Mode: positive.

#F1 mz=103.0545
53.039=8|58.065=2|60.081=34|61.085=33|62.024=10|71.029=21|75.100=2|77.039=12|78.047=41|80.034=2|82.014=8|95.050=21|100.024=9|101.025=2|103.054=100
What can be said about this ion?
Composition C8H7+; not identified further. May be an in-source fragment. The spectrum may be mixed. It comes off at 6.1 min. Energy setting: 40.

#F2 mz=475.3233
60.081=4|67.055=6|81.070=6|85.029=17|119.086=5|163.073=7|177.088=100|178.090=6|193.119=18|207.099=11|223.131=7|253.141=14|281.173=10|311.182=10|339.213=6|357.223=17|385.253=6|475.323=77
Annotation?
Small ions: 119.086 C9H11+, 85.029 C4H5O2+, 81.070 C6H9+, 67.055 C5H7+. Possible markers: 85.029 (the acylcarnitine marker). Formula: undetermined. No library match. It comes off at 6.2 min. Energy setting: 40.

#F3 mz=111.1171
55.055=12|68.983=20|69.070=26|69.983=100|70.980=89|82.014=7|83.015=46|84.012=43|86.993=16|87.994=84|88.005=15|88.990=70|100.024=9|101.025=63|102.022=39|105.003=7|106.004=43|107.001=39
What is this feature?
Small ions: 69.070 C5H9+, 55.055 C4H7+. Formula: undetermined. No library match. The spectrum may be mixed. It comes off at 5.6 min. Energy setting: 40.

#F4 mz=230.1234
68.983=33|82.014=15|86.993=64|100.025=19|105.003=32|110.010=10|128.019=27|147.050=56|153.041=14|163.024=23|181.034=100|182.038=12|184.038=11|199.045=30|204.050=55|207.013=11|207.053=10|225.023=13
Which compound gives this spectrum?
Formula: undetermined. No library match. It comes off at 6.0 min. Energy setting: 40.

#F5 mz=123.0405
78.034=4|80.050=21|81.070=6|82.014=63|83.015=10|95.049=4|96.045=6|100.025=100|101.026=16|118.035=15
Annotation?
Probably not a sample metabolite as such: magnesium adduct ion, MgC4H7N2O+. (p = 0.75). It comes off at 4.6 min. Energy setting: 40.

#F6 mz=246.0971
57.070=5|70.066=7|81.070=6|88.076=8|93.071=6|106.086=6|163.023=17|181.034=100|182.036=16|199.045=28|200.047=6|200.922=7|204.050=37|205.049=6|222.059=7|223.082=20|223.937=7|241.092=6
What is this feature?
Ion formula probably C10H16NO6+. This spectrum alone may not be enough to confirm it. Much of the strong signal is not assigned to this ion. The spectrum may be mixed. It comes off at 6.0 min. Energy setting: 40.

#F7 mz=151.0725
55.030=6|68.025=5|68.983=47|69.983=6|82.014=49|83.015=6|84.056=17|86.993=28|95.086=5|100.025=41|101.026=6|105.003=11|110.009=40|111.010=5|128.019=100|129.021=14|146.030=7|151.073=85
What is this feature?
Small ions: 95.086 C7H11+, 84.056 C3H6N3+. Formula: undetermined. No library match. The spectrum may be mixed. It comes off at 6.2 min. Energy setting: 40.

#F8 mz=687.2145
70.066=19 "C4H8N+"|87.027=9 "C4H7S+"|91.055=26 "C7H7+"|100.039=8 "C4H6NO2+"|114.037=29 "C5H8NS+"|128.053=44 "C6H10NS+"|136.075=7 "C8H10NO+"|160.042=100 "C6H10NO2S+"|174.058=39 "C7H12NO2S+"|176.070=12 "C10H10NO2+"|217.064=33|220.043=27 "C11H10NO2S+"|263.122=7 "C14H19N2OS+"|309.126=51|310.129=7|335.106=20|353.116=77 "C20H21N2S2+"|354.120=10
Which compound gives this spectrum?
Tentatively CC1(C)SC(C(NC(=O)Cc2ccccc2)C(=O)N2C(C(NC(=O)Cc3ccccc3)C(=O)O)SC(C)(C)C2C(=O)O)NC1C(=O)O or a related isomer (C32H38N4O9S2, [M+H]+). (p = 0.67). It comes off at 6.0 min. Energy setting: 40.
Possible structures for C32H38N4O9S2 [M+H]+ (probability): 0.67 CC1(C)SC(C(NC(=O)Cc2ccccc2)C(=O)N2C(C(NC(=O)Cc3ccccc3)C(=O)O)SC(C)(C)C2C(=O)O)NC1C(=O)O; 0.33 none of these

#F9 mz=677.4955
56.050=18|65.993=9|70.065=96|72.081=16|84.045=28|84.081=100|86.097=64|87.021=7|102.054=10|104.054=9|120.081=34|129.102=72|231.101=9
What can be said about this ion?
Small ions: 129.102 C6H13N2O+, 120.081 C8H10N+, 86.097 C5H12N+, 84.081 C5H10N+, 84.045 C4H6NO+, 72.081 C4H10N+, 70.065 C4H8N+, 56.050 C3H6N+. Possible markers: 120.081 (phenylalanine immonium), 86.097 (leucine or isoleucine immonium), 84.081 (lysine or pipecolate immonium). Ranked ion formulas (unconfirmed): C36H65N6O6+ 0.24. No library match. The spectrum may be mixed. It comes off at 4.6 min. Energy setting: 40.

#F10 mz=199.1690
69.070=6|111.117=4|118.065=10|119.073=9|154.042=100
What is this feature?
Ion formula probably C12H23O2+. This spectrum alone may not be enough to confirm it. Much of the strong signal is not assigned to this ion. It comes off at 4.6 min. Energy setting: 40.

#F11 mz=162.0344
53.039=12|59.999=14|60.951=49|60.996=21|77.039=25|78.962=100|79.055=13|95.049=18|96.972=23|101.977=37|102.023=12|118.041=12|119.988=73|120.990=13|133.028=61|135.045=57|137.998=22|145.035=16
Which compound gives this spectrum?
Neutral losses: C3H6 to 119.988. Formula: undetermined. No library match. It comes off at 5.7 min. Energy setting: 40.

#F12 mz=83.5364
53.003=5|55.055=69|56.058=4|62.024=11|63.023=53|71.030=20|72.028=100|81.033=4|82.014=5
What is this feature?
Formula: undetermined. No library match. The spectrum may be mixed. It comes off at 5.2 min. Energy setting: 40.

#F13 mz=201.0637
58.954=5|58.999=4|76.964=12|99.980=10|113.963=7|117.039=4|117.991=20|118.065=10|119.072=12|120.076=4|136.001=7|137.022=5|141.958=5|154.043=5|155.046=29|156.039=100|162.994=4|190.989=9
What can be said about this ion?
Small ions: 155.046 C6H7N2O3+, 118.065 C8H8N+. Formula: undetermined. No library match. It comes off at 4.5 min. Energy setting: 40.

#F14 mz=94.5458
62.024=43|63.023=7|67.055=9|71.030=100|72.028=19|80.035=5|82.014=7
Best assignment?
Formula: undetermined. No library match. The spectrum may be mixed. It comes off at 6.1 min. Energy setting: 40.

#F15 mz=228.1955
55.055=42 "C4H7+"|67.055=56 "C5H7+"|69.070=24 "C5H9+"|81.070=52 "C6H9+"|83.086=34 "C6H11+"|95.086=100 "C7H11+"|97.101=22 "C7H13+"|109.101=51 "C8H13+"|133.102=14 "C10H13+"|175.148=49 "C13H19+"|181.035=13|182.036=43|183.033=24|193.158=32 "C13H21O+"|200.047=12|205.052=60|206.049=39|211.170=15 "C13H23O2+"
Which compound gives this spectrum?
Ion C13H26NO2+, likely [M+NH4]+ of C13H22O2; structure open. (p = 0.82). It comes off at 6.0 min. Energy setting: 40.

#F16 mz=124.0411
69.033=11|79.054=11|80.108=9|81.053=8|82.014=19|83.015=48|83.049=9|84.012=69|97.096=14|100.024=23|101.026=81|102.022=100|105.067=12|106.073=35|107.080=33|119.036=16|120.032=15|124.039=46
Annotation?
Small ions: 69.033 C4H5O+. Formula: undetermined. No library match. It comes off at 5.3 min. Energy setting: 40.

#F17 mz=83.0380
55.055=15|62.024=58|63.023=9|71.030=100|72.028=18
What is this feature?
Formula: undetermined. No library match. The spectrum may be mixed. It comes off at 5.2 min. Energy setting: 40.

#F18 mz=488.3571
57.070=91 "C4H9+"|60.045=61|74.097=23|89.060=89|93.071=14 "C7H9+"|105.070=34 "C8H9+"|121.065=67 "C8H9O+"|133.086=49|147.082=17|165.091=39 "C10H13O2+"|177.114=18|209.122=15|212.937=38|233.194=23|277.218=34|303.029=26|359.205=100|471.329=51
Identity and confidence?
Composition C26H50NO7+; not identified further. Class: Benzene and substituted derivatives. (p = 1.00). It comes off at 6.3 min. Energy setting: 40.

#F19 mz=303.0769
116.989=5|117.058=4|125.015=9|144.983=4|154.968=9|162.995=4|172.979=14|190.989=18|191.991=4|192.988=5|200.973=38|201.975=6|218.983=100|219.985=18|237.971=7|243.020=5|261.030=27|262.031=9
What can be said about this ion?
Neutral losses: C3H6 to 261.030. Formula: undetermined. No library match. It comes off at 5.7 min. Energy setting: 40.

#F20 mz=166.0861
84.960=23|103.054=6 "C8H7+"|120.081=100 "C8H10N+ phenylalanine immonium"|121.084=9|149.023=5|166.087=4 "C9H12NO2+ (precursor)"
Identity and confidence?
[M+H]+ of C9H11NO2, probably Phenylalanine, NC(Cc1ccccc1)C(=O)O. (p = 0.83). It comes off at 4.2 min. Energy setting: 40.
Possible structures for C9H11NO2 [M+H]+ (probability): 0.83 Phenylalanine, NC(Cc1ccccc1)C(=O)O; 0.17 none of these

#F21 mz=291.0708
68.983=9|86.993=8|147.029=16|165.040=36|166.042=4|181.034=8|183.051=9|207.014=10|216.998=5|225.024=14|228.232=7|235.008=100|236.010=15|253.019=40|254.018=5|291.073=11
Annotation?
Neutral losses: C4H8 to 235.008. Small ions: 147.029 C5H7O5+. Formula: undetermined. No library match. It comes off at 6.0 min. Energy setting: 40.

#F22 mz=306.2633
57.071=3 "C4H9+"|70.066=15 "C4H8N+"|71.086=3 "C5H11+"|80.107=2|88.076=7 "C4H10NO+"|102.091=5 "C5H12NO+"|132.103=5 "C6H14NO2+"|146.117=6 "C7H16NO2+"|200.201=26 "C12H26NO+"|220.979=2|221.985=5|222.901=2|222.981=4|244.227=27 "C14H30NO2+"|245.228=3|306.263=100 "C16H36NO4+ (precursor)"
Which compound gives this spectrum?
Tentatively 2-[2-[2-(2-hydroxyethoxy)ethyl-octylamino]ethoxy]ethanol, CCCCCCCCN(CCOCCO)CCOCCO (C16H35NO4, [M+H]+). (p = 0.57). It comes off at 5.4 min. Energy setting: 40.
Possible structures for C16H35NO4 [M+H]+ (probability): 0.57 2-[2-[2-(2-hydroxyethoxy)ethyl-octylamino]ethoxy]ethanol, CCCCCCCCN(CCOCCO)CCOCCO; 0.43 none of these

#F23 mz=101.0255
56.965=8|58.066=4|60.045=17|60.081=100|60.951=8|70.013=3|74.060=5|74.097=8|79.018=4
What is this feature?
Formula: undetermined. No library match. It comes off at 5.4 min. Energy setting: 40.

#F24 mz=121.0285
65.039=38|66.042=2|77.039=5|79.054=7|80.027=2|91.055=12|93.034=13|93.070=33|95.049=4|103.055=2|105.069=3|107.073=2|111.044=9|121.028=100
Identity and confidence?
Composition C7H5O2+; not identified further. May be an in-source fragment. The spectrum may be mixed. It comes off at 6.0 min. Energy setting: 40.

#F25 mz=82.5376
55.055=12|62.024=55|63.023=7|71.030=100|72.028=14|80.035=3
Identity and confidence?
Formula: undetermined. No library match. It comes off at 5.2 min. Energy setting: 40.

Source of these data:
Organism: Homo sapiens
Instrument: Thermo Q Exactive HF-X Orbitrap
Study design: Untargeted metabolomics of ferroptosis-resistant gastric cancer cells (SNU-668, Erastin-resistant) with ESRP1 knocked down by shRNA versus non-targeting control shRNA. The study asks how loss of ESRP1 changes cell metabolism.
Genotype: ESRP1 knockdown (shRNA)
Method: positive ion mode
Strain: SNU-668 Erastin-resistant
Material: gastric cancer cells
Sample: treatment: Knockout
Title: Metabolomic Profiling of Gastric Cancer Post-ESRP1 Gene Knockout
